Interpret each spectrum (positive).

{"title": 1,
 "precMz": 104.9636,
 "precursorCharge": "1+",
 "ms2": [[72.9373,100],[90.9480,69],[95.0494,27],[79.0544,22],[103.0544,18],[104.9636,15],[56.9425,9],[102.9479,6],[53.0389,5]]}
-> Reads as iron adduct ion (FeCH5O2+). Eluted at 1.4 min.

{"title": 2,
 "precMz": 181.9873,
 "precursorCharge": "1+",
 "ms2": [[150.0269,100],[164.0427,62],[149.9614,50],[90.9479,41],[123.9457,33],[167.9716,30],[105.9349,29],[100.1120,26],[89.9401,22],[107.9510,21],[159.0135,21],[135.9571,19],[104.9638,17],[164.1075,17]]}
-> Likely inorganic or metal-containing ion. Eluted at 1.4 min.

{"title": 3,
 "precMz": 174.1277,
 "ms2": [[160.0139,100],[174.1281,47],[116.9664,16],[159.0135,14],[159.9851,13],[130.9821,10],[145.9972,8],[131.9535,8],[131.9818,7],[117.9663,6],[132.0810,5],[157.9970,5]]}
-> Ion formula probably C12H16N+. The call may need more than this one scan. Much of the strong signal is not assigned to this ion. Eluted at 1.4 min.

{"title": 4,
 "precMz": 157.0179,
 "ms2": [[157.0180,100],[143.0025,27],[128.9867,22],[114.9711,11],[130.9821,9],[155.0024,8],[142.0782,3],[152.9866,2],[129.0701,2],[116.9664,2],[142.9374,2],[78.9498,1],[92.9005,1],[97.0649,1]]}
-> Neutral losses: C2H4 to 128.9867, C3H6 to 114.9711. No confident formula. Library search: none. Eluted at 1.4 min.

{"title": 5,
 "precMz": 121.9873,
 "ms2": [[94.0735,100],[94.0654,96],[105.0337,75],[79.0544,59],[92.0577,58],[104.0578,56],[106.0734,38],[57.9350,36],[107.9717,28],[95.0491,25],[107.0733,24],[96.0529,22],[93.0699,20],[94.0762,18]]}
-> Likely inorganic or metal-containing ion. A better scan would help confirm this. Eluted at 1.4 min.

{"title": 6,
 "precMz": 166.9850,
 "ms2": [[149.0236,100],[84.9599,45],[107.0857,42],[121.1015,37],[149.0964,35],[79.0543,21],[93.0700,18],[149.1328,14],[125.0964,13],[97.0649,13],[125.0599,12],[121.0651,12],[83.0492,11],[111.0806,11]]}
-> Likely inorganic or metal-containing ion. A better scan would help confirm this. Eluted at 1.5 min.

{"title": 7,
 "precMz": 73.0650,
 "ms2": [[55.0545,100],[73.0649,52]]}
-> Neutral losses: H2O to 55.0545. C4H9O+; most likely C4H8O as [M+H]+. No structure assigned. Class: Organooxygen compounds. Eluted at 1.5 min.
Ranked candidates for C4H8O [M+H]+: 0.47 Butanone, CCC(C)=O; 0.11 2-methylpropanal, CC(C)C=O; 0.42 none of these

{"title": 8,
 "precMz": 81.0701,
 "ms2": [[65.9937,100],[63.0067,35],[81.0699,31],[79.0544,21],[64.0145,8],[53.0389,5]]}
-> Ion formula C6H9+; adduct and structure open. Possibly formed in the source. Eluted at 1.5 min.

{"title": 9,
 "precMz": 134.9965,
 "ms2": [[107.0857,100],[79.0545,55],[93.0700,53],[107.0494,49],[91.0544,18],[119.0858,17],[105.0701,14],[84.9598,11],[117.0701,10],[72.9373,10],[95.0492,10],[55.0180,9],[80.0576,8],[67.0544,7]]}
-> Reads as calcium adduct ion (CaC3H6NONa+). A better scan would help confirm this. Eluted at 1.5 min.

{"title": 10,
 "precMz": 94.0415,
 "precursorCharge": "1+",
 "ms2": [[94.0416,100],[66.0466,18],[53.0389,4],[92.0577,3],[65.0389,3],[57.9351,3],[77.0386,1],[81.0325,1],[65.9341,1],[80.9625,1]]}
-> Neutral losses: CO to 66.0466. Small ions: 77.0386 C6H5+, 65.0389 C5H5+, 53.0389 C4H5+. No confident formula. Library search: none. Eluted at 1.5 min.

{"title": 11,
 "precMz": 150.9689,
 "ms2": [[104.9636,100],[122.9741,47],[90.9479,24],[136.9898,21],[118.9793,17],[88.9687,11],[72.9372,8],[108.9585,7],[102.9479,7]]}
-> Likely inorganic or metal-containing ion. Eluted at 1.5 min.

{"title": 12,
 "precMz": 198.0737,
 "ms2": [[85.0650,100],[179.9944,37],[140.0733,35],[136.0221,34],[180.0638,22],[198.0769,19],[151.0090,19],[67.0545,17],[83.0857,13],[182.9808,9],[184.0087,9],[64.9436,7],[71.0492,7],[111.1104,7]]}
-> Neutral losses: H2O to 180.0638. Ion formula probably C7H13NNaO4+. Eluted at 1.5 min.

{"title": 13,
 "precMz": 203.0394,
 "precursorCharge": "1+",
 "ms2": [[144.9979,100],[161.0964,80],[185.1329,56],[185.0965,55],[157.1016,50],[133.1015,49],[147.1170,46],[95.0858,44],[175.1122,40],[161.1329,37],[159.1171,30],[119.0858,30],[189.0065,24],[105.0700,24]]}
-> Small ions: 95.0858 C7H11+. No confident formula. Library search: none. Eluted at 1.5 min.

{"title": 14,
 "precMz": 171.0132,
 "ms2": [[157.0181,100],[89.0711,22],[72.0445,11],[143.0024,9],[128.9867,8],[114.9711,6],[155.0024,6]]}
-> No confident formula. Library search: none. Eluted at 1.5 min.

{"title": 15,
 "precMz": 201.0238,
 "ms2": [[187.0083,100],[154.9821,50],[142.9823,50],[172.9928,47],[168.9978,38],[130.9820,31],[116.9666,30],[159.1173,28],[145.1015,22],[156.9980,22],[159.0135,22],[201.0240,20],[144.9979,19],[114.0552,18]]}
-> Neutral losses: C2H4 to 172.9928, CH4O to 168.9978, C2H2O to 159.0135, C2H6O to 154.9821. No confident formula. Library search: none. Eluted at 1.5 min.

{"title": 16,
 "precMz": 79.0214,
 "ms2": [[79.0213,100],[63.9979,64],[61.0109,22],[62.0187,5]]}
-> Neutral losses: H2O to 61.0109. [M+H]+ of C2H6OS: Dimethyl sulfoxide, C[S+](C)[O-]. Eluted at 1.5 min.
Ranked candidates for C2H6OS [M+H]+: 0.90 Dimethyl sulfoxide, C[S+](C)[O-]; 0.10 none of these

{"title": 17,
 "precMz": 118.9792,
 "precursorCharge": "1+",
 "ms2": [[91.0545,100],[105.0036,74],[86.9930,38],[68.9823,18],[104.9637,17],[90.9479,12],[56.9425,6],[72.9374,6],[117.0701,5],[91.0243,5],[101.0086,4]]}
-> Reads as iron adduct ion (FeC2H7O2+). A better scan would help confirm this. Eluted at 1.5 min.

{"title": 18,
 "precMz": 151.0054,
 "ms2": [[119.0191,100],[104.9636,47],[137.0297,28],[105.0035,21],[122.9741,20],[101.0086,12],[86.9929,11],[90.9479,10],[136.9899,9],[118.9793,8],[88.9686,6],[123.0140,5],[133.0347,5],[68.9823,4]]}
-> Likely inorganic or metal-containing ion. A better scan would help confirm this. Eluted at 1.5 min.

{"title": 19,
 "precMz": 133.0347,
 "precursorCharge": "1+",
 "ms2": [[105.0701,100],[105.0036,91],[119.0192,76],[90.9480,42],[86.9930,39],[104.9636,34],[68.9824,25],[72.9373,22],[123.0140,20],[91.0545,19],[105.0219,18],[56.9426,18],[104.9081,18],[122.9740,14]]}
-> Reads as magnesium adduct ion (MgC3H9O4+). Eluted at 1.5 min.

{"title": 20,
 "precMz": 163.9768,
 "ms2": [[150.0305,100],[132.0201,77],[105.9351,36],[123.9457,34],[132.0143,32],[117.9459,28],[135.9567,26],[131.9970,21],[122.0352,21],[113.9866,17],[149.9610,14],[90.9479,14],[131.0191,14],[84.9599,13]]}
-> Likely inorganic or metal-containing ion. A better scan would help confirm this. Eluted at 1.5 min.

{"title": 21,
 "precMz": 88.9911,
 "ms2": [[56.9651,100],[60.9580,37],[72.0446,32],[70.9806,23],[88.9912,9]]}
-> Likely inorganic or metal-containing ion. Eluted at 1.5 min.

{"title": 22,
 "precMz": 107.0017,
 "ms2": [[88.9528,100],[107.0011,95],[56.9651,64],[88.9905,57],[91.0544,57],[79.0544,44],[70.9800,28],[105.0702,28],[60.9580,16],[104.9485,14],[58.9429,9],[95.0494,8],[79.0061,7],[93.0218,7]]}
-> Likely inorganic or metal-containing ion. A better scan would help confirm this. Eluted at 1.5 min.

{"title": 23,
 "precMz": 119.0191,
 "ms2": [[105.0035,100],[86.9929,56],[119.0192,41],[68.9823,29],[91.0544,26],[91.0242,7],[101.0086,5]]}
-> Reads as magnesium adduct ion (MgC2H7O4+). Eluted at 1.5 min.

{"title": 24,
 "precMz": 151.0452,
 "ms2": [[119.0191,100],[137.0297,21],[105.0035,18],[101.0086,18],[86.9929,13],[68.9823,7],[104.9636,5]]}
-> Neutral losses: CH4O to 119.0191, C2H6O to 105.0035. No confident formula. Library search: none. Eluted at 1.6 min.

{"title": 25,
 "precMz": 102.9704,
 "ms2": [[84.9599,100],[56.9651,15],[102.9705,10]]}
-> Likely inorganic or metal-containing ion. Eluted at 1.6 min.

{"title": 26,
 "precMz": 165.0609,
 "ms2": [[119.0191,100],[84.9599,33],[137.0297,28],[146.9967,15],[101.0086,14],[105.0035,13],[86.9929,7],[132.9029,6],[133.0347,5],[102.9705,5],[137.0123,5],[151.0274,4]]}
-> Reads as magnesium adduct ion (MgC4H13O5+). A better scan would help confirm this. Eluted at 1.6 min.

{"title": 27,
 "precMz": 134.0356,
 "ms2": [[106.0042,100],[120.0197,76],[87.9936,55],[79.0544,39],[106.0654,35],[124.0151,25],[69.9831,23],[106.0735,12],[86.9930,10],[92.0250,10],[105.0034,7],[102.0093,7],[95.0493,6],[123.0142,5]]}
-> Neutral losses: C2H4 to 106.0042. Ion formula probably C6H4N3O+. This ion alone may not settle the call. Eluted at 1.6 min.

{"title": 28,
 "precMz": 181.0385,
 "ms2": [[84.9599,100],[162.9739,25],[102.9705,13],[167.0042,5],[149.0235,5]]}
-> Likely inorganic or metal-containing ion. Eluted at 1.6 min.

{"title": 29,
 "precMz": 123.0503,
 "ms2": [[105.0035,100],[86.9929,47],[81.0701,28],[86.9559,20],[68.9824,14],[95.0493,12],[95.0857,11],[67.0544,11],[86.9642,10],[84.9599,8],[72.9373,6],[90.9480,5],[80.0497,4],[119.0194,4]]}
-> No confident formula. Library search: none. Eluted at 1.6 min.

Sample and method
MS platform: Q Exactive HF
Study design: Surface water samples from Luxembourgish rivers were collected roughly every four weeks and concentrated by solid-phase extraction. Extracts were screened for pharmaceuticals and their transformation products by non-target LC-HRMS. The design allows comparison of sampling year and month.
Setting: river, Luxembourg monitoring
Extract: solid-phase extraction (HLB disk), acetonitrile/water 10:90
Method: LC-HRMS Q Exactive HF, positive mode
Material: river surface water
Title: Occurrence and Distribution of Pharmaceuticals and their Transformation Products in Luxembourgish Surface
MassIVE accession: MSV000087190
